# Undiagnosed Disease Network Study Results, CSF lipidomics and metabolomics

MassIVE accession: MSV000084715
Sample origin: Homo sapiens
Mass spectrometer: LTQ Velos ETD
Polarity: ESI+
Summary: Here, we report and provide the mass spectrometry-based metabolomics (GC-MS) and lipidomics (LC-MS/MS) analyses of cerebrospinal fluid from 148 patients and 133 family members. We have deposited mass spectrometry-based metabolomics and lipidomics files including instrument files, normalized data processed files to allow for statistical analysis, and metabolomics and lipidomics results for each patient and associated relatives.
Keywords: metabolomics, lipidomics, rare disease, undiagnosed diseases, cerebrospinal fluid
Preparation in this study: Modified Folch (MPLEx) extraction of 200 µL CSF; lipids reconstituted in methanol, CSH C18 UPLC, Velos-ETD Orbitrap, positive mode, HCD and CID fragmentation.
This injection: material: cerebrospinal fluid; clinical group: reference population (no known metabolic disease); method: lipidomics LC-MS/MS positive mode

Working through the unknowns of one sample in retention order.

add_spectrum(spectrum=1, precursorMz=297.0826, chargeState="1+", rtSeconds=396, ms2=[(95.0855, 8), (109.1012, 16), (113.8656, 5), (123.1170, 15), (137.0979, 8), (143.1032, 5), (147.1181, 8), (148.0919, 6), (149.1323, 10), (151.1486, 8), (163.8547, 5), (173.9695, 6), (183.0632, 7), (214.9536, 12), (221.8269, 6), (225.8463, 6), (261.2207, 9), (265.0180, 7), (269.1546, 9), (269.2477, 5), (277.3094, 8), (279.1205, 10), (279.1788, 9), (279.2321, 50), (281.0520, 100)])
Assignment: Reads as siloxane background ion. This scan alone may not settle the call.

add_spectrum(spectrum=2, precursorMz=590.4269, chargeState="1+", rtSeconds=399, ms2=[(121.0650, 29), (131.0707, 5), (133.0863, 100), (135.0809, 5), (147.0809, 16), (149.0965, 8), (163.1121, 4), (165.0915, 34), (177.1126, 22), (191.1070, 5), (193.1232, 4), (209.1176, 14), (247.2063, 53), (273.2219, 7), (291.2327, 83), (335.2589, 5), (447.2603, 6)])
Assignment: Tentatively CCCCCCCCCc1ccc(OCCOCCOCCOCCOCCOCCOCCOCCO)cc1 or a related isomer (C31H56O9, [M+NH4]+).
Ranked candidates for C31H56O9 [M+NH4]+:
- CCCCCCCCCc1ccc(OCCOCCOCCOCCOCCOCCOCCOCCO)cc1 32%
- CCCCCCC(C)(C)c1ccc(OCCOCCOCCOCCOCCOCCOCCOCCO)cc1 6%
- CCC(C)CCC(CC)c1ccc(OCCOCCOCCOCCOCCOCCOCCOCCO)cc1 4%
- CCCCC(CCCC)c1ccc(OCCOCCOCCOCCOCCOCCOCCOCCO)cc1 4%
- CCCCCC(C)(CC)c1ccc(OCCOCCOCCOCCOCCOCCOCCOCCO)cc1 3%
- not listed 51%
Peaks:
- 447.2603: C22H39O9+ (loss of C9H21N)
- 291.2327: C19H31O2+
- 273.2219: C19H29O+
- 247.2063: C17H27O+
- 209.1176: C12H17O3+
- 191.1070: C12H15O2+
- 165.0915: C10H13O2+
- 163.1121: C11H15O+
- 149.0965: C10H13O+
- 147.0809: C10H11O+
- 135.0809: C9H11O+
- 131.0707: C6H11O3+
- 121.0650: C8H9O+

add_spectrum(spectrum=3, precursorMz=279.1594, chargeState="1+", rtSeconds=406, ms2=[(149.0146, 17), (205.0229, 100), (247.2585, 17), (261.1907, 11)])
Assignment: Composition C16H23O4+; not identified further. This scan alone may not settle the call. Some main peaks are unassigned, so the spectrum may be mixed.

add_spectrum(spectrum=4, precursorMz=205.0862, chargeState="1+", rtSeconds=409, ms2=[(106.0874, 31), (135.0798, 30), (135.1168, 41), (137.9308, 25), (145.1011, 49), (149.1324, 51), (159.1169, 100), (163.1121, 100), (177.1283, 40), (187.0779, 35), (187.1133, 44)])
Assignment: Ion formula probably C12H13O3+. This scan alone may not settle the call.

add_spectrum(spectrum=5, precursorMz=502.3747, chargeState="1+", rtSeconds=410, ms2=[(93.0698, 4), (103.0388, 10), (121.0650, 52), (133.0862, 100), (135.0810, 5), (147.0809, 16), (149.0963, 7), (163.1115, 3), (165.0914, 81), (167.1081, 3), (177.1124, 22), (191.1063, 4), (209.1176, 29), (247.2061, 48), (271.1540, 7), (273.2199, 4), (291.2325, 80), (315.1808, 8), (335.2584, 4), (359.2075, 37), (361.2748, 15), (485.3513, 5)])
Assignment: Tentatively CCCCCCCCCc1ccc(OCCOCCOCCOCCOCCOCCO)cc1 or a related isomer (C27H48O7, [M+NH4]+).
Ranked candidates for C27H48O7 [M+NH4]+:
- CCCCCCCCCc1ccc(OCCOCCOCCOCCOCCOCCO)cc1 37%
- CCCCCCC(C)(C)c1ccc(OCCOCCOCCOCCOCCOCCO)cc1 29%
- CCC(C)CCC(CC)c1ccc(OCCOCCOCCOCCOCCOCCO)cc1 4%
- not listed 30%
Peaks:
- 359.2075: C18H31O7+ (loss of C9H21N)
- 315.1808: C16H27O6+ (loss of C11H25NO)
- 271.1540: C14H23O5+
- 247.2061: C17H27O+
- 209.1176: C12H17O3+
- 165.0914: C10H13O2+
- 149.0963: C10H13O+
- 147.0809: C10H11O+
- 135.0810: C9H11O+
- 121.0650: C8H9O+
- 103.0388: C4H7O3+

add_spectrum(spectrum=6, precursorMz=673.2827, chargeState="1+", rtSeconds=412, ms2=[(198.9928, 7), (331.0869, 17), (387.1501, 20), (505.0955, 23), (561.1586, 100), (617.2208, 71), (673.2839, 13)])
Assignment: Mass differences fit C4H8 to 617.2208. Tentative formulas, best first: C33H46NaO13+ (93% of fragment height). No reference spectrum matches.

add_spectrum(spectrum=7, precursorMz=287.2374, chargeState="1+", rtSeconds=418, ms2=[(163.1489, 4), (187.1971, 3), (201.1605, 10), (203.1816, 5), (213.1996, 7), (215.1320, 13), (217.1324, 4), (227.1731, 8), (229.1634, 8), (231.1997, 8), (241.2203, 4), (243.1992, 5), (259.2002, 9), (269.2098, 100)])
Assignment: Composition C20H31O+; not identified further. Another ion of the same compound would help confirm this. Some main peaks are unassigned, so the spectrum may be mixed.

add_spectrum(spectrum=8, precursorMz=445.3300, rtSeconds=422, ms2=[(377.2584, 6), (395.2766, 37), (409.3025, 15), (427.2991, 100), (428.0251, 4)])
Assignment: Composition C28H45O4+; not identified further. This scan alone may not settle the call. Some main peaks are unassigned, so the spectrum may be mixed.
